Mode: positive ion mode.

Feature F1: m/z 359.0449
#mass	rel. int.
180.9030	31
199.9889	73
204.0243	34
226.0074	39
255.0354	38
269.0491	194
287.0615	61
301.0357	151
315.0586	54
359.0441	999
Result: Ion formula probably C10H8N8NaO6+. Another ion of the same compound would help confirm this. Retention 15 s.

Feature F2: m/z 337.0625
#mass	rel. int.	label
132.0030	39
138.0544	27
146.0182	24
178.0081	34
203.0771	77
204.0243	113
217.0557	29
233.0512	37
279.0568	148	C8H7N8O4+ (loss of C2H2O2)
337.0619	999	C10H9N8O6+ precursor
Result: Ion formula probably C10H9N8O6+. A better scan would help confirm this. Retention 17 s.
Candidates for C5H4N4O3 [2M+H]+, with the chance of each: Uric acid, O=c1[nH]c(=O)c2[nH]c(O)nc2[nH]1: 30%; something else: 70%

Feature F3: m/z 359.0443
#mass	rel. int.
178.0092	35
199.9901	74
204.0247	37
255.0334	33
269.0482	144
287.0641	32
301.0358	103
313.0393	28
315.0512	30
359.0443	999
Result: Ion formula probably C10H8N8NaO6+. Another ion of the same compound would help confirm this. Retention 17 s.

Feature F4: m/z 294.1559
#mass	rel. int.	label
132.0661	308	C5H10NO3+
160.0613	999	C6H10NO4+
161.0648	58
Result: Likely formula C12H23NO7 ([M+H]+, ion C12H24NO7+). Class: Carboxylic acids and derivatives. Retention 26 s.

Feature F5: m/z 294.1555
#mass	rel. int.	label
132.0657	243	C5H10NO3+
160.0610	999	C6H10NO4+
161.0647	95
247.0928	47
276.1471	55	C12H22NO6+ (loss of H2O)
Result: Likely formula C12H23NO7 ([M+H]+, ion C12H24NO7+). Retention 26 s.

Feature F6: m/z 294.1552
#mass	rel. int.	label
132.0660	281	C5H10NO3+
160.0610	999	C6H10NO4+
161.0644	87
247.0908	52
276.1451	70	C12H22NO6+ (loss of H2O)
Result: Likely formula C12H23NO7 ([M+H]+, ion C12H24NO7+). Retention 27 s.

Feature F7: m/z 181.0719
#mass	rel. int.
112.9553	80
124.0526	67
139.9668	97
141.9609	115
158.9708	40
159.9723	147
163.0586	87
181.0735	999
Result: Ion formula C7H9N4O2+; adduct and structure open. A better scan would help confirm this. Retention 100 s.

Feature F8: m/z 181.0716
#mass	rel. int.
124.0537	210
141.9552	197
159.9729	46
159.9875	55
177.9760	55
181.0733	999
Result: Ion formula probably C7H9N4O2+. Retention 103 s.

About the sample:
Organism: Homo sapiens
Mass spectrometer: maXis
Study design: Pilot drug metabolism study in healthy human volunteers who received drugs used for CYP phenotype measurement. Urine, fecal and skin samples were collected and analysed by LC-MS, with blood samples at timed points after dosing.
Data set: DrugMetabolism
Tags: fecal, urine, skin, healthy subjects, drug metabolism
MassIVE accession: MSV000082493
